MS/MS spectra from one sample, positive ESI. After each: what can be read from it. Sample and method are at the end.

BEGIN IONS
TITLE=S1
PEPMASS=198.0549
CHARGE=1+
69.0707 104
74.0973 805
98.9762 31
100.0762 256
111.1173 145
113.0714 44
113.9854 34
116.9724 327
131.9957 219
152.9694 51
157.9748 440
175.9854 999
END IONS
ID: Low-mass fragments fit 74.0973 C4H12N+. RT 8.7 min.

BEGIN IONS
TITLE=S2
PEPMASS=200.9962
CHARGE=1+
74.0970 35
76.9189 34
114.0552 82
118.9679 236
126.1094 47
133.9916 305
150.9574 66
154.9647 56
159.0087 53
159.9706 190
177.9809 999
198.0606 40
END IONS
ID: Reads as inorganic or metal-containing ion. Estimated probability 0.80. RT 9.1 min.

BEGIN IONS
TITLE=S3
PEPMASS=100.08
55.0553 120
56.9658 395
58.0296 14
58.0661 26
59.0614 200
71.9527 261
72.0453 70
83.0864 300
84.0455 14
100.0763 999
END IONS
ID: No confident match or formula. RT 9.2 min.

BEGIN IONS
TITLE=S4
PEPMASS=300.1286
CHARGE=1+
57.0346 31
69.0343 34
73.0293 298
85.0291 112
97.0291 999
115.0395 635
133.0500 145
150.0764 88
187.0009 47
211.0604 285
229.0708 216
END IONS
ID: Low-mass fragments fit 115.0395 C5H7O3+, 97.0291 C5H5O2+, 85.0291 C4H5O2+, 73.0293 C3H5O2+. RT 10.5 min.

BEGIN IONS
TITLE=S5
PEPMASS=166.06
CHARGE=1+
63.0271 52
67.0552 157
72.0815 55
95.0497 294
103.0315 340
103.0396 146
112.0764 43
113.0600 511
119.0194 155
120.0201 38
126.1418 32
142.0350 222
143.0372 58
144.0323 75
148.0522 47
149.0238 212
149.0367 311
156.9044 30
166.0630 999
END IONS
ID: Low-mass fragments fit 103.0396 C4H7O3+, 95.0497 C6H7O+. RT 10.6 min.

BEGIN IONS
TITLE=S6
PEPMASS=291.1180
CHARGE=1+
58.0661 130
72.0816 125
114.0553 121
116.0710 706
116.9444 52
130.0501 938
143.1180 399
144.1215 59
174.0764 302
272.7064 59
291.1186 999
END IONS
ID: Low-mass fragments fit 130.0501 C5H8NO3+, 116.0710 C5H10NO2+, 114.0553 C5H8NO2+, 72.0816 C4H10N+, 58.0661 C3H8N+. RT 10.6 min.

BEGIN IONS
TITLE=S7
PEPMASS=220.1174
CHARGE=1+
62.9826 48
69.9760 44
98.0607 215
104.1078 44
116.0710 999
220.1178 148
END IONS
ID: Low-mass fragments fit 116.0710 C5H10NO2+, 98.0607 C5H8NO+. RT 11.3 min.

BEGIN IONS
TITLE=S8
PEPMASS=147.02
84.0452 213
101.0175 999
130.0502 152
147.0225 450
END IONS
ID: Low-mass fragments fit 84.0452 C4H6NO+. Commonly read as 84.0452 (glutamate or glutamine fragment), though other structures fit. RT 12.3 min.

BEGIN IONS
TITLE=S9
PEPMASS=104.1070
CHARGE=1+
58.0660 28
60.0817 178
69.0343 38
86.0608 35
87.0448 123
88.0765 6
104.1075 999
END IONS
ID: Low-mass fragments fit 60.0817 C3H10N+, 58.0660 C3H8N+. RT 13.5 min.

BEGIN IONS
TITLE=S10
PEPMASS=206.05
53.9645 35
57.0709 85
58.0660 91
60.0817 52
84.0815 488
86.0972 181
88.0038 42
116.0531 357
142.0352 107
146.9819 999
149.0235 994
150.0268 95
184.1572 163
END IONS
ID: Low-mass fragments fit 86.0972 C5H12N+, 84.0815 C5H10N+, 60.0817 C3H10N+, 58.0660 C3H8N+, 57.0709 C4H9+. Commonly read as 86.0972 (leucine or isoleucine immonium), 84.0815 (lysine or pipecolate immonium), though other structures fit. RT 13.9 min.

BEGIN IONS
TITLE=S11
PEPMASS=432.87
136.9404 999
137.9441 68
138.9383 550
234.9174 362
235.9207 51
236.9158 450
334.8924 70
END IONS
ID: Reads as inorganic or metal-containing ion. Estimated probability 0.80. RT 15.0 min.

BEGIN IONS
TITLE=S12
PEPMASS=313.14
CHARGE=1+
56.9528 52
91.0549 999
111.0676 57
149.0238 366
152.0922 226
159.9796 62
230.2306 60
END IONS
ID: Low-mass fragments fit 91.0549 C7H7+. Commonly read as 91.0549 (benzyl or tropylium), though other structures fit. RT 20.3 min.

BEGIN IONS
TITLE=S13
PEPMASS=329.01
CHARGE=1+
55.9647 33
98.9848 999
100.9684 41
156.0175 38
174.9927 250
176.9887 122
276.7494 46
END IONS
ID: Unassigned. RT 20.4 min.

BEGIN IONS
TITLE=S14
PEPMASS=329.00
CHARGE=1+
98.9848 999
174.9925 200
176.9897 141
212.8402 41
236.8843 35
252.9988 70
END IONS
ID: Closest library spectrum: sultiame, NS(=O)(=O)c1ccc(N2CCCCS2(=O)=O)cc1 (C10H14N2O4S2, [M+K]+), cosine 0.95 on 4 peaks; too weak to name it. RT 22.0 min.

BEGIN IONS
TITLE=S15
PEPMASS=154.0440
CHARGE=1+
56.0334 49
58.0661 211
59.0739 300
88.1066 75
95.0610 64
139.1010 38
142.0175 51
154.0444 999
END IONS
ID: Low-mass fragments fit 95.0610 C5H7N2+. RT 22.1 min.

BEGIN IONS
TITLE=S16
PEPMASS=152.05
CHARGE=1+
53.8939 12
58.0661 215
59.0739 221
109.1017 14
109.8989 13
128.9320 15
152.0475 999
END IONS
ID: Low-mass fragments fit 58.0661 C3H8N+. RT 27.8 min.

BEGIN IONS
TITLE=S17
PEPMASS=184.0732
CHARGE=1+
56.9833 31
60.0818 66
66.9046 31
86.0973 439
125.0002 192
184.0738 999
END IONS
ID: Low-mass fragments fit 86.0973 C5H12N+, 60.0818 C3H10N+. RT 28.6 min.

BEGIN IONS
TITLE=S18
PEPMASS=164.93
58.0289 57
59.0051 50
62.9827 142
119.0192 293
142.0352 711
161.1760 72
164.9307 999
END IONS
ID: Unassigned. RT 28.8 min.

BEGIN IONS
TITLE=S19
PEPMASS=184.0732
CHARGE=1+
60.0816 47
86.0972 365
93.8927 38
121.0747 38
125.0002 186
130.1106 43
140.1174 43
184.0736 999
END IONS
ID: Low-mass fragments fit 86.0972 C5H12N+, 60.0816 C3H10N+. RT 29.3 min.

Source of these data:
Species: Microbacterium_sp
Instrument: Q Exactive
Preparation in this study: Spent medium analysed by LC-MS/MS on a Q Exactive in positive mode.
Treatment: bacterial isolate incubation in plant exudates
Material: spent medium
Strain: URHA0036
Method: Q Exactive, positive mode, LC-MS/MS
Dataset: Avena isolates exudates uptake
Keywords: Avena, isolates, exudates, uptake
